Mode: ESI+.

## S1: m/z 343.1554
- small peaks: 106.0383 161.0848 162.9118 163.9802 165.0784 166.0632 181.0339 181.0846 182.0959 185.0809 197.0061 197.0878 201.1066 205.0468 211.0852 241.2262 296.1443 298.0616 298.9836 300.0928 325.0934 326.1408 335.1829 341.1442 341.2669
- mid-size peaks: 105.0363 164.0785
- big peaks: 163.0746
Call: Likely Di(propylene glycol) dibenzoate, CC(COCC(C)OC(=O)c1ccccc1)OC(=O)c1ccccc1 (C20H22O5, [M+H]+). This scan alone may not settle the call. RT 0.9 min.
Peaks: m/z 163.0746 C10H11O2+ (loss of C10H12O3)
Ranked candidates for C20H22O5 [M+H]+: Di(propylene glycol) dibenzoate, CC(COCC(C)OC(=O)c1ccccc1)OC(=O)c1ccccc1 (0.76); 3-(3-benzoyloxypropoxy)propyl benzoate, O=C(OCCCOCCCOC(=O)c1ccccc1)c1ccccc1 (0.06); 2-(2-benzoyloxypropoxy)propyl benzoate, CC(COC(=O)c1ccccc1)OCC(C)OC(=O)c1ccccc1 (0.05); not listed (0.13)

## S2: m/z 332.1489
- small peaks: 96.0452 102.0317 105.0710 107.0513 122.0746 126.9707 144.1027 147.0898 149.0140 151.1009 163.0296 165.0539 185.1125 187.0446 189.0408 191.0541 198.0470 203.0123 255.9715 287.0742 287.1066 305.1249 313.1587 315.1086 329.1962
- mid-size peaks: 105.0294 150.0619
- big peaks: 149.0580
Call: The ion is C18H22NO5+. This scan alone may not settle the call. Much of the strong signal is not assigned to this ion. RT 0.9 min.

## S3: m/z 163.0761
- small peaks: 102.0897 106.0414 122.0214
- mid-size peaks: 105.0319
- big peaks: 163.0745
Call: Ion formula probably C10H11O2+. RT 0.9 min.
Peaks: m/z 163.0745 C10H11O2+ precursor; m/z 105.0319 C7H5O+ (loss of C3H6O)
Ranked candidates for C10H10O2 [M+H]+: Benzoylacetone, CC(=O)CC(=O)c1ccccc1 (0.30); Allyl benzoate, C=CCOC(=O)c1ccccc1 (0.04); not listed (0.66)

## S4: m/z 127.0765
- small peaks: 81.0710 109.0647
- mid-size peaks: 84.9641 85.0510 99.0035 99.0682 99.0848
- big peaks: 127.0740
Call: Ion formula probably C7H11O2+. This scan alone may not settle the call. RT 0.9 min.

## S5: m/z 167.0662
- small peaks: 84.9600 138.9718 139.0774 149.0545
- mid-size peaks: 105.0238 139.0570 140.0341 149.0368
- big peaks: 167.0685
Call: Ion formula probably C5H7N6O+. This scan alone may not settle the call. RT 1.0 min.

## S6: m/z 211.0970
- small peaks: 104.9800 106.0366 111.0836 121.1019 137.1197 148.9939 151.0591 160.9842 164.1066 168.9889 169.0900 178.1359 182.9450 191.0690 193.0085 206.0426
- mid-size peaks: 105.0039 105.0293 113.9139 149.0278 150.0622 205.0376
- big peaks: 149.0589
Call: Likely 2-(2-Hydroxyethoxy)ethyl benzoate, O=C(OCCOCCO)c1ccccc1 (C11H14O4, [M+H]+). Class: Benzene and substituted derivatives. This scan alone may not settle the call. RT 1.0 min.
Peaks: m/z 149.0589 C9H9O2+ (loss of C2H6O2); m/z 121.1019 C9H13+ (loss of C2H2O4)
Ranked candidates for C11H14O4 [M+H]+: 2-(2-Hydroxyethoxy)ethyl benzoate, O=C(OCCOCCO)c1ccccc1 (0.71); not listed (0.29)

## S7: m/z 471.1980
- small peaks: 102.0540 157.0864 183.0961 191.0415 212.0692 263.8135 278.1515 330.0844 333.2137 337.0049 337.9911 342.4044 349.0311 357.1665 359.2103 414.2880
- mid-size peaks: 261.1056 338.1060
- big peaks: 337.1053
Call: C24H32NaO8+; most likely C24H32O8 as [M+Na]+. No structure assigned. This scan alone may not settle the call. RT 1.0 min.
Peaks: m/z 337.1053 C18H18NaO5+ (loss of C6H14O3); m/z 157.0864 C8H13O3+

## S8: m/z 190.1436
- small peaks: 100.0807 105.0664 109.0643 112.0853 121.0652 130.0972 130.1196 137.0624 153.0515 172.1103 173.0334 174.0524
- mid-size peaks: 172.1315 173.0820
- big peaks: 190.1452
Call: Ion formula probably C9H20NO3+. This ion alone may not settle the call. RT 1.0 min.

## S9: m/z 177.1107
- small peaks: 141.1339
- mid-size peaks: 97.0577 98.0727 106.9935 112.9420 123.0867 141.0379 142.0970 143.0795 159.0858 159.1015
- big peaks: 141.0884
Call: The ion is C8H17O4+. This scan alone may not settle the call. RT 1.0 min.

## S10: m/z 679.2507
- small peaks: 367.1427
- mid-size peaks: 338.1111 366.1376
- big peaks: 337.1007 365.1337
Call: Formula candidates: C40H39O10+ 0.14. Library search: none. RT 1.0 min.

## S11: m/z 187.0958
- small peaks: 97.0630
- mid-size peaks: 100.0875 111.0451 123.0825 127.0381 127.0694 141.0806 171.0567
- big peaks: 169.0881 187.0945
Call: Ion formula probably C9H15O4+. This scan alone may not settle the call. RT 1.1 min.

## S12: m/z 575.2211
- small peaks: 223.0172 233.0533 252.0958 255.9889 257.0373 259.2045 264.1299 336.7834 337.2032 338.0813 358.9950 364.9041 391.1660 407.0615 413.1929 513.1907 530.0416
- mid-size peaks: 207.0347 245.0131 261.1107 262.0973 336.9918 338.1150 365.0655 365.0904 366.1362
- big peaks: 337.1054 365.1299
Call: C31H36NaO9+; most likely C31H36O9 as [M+Na]+. No structure assigned. This scan alone may not settle the call. RT 1.1 min.
Peaks: m/z 365.0904 C17H17O9+; m/z 337.2032 C19H29O5+

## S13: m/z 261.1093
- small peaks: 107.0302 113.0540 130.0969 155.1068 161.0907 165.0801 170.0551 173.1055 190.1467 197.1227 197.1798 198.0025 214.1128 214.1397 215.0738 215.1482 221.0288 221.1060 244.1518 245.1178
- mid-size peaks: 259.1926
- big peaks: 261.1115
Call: The ion is C13H18NaO4+. This ion alone may not settle the call. RT 1.1 min.

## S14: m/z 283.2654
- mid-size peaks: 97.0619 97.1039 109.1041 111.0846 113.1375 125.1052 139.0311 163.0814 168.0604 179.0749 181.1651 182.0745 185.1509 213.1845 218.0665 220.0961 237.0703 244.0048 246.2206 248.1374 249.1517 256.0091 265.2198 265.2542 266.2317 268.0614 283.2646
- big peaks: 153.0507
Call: Ion formula probably C18H35O2+. This scan alone may not settle the call. Much of the strong signal is not assigned to this ion. RT 1.1 min.

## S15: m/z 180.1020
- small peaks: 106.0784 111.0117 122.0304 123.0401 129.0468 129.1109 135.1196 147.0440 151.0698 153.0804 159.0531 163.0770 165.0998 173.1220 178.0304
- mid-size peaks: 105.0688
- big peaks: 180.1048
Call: Losses from the precursor: NH3 to 163.0770. Formula candidates: C10H14NO2+ 0.33. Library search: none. RT 1.1 min.

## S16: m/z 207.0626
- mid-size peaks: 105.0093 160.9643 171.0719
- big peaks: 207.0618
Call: Ion formula probably C9H12NaO4+. This scan alone may not settle the call. RT 1.2 min.

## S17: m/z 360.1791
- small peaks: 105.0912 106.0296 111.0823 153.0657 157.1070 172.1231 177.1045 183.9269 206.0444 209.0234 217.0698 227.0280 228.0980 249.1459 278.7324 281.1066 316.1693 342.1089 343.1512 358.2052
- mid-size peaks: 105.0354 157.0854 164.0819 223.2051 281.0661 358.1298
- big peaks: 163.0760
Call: Ion formula probably C20H26NO5+. RT 1.2 min.
Peaks: m/z 343.1512 C20H23O5+ (loss of NH3); m/z 249.1459 C15H21O3+ (loss of C5H5NO2); m/z 206.0444 C10H8NO4+ (loss of C10H18O); m/z 163.0760 C10H11O2+ (loss of C10H15NO3); m/z 157.0854 C8H13O3+; m/z 106.0296 C6H4NO+; m/z 105.0912 C5H13O2+

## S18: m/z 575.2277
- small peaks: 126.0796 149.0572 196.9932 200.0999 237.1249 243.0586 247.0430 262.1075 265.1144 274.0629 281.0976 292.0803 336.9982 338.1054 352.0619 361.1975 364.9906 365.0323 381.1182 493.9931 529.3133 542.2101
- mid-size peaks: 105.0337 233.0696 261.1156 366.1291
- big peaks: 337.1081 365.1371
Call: C31H36NaO9+; most likely C31H36O9 as [M+Na]+. No structure assigned. This scan alone may not settle the call. RT 1.3 min.
Peaks: m/z 196.9932 C4H5O9+; m/z 149.0572 C7H10NaO2+; m/z 105.0337 C7H5O+

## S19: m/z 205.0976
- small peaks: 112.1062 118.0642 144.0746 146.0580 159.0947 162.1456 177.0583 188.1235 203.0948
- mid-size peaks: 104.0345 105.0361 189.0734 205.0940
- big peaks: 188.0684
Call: C11H13N2O2+; most likely C11H12N2O2 as [M+H]+. No structure assigned. RT 1.3 min.

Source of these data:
Source: Homo sapiens
Instrument: maXis
Sample: clinical group: deceased; method: reverse phase C18, positive ESI, maXis II; treatment: decomposition of donor body outdoors; material: skin swab; extract: 80% methanol
Study: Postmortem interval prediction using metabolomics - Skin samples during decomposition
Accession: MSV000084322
